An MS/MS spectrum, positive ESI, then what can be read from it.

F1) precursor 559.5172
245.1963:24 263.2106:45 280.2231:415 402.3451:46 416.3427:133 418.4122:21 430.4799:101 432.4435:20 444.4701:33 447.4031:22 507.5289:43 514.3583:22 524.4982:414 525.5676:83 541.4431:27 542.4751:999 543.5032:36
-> Tentative composition C36H67N2O2+. A better scan would help confirm this. Some main peaks are unassigned, so the spectrum may be mixed. Retention time: 756 s.

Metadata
Species: Mus musculus
Instrument: LTQ Orbitrap Velos
Study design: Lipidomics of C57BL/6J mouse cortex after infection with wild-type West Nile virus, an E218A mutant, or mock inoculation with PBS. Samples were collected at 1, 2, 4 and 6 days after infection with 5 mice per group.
Extract: MPLEx chloroform/methanol, lipid phase
Time: 2 days
Strain: C57BL/6J
Material: brain cortex
Treatment: wild-type West Nile virus
Method: LC-MS/MS lipidomics, positive mode, C18 150 mm
Study: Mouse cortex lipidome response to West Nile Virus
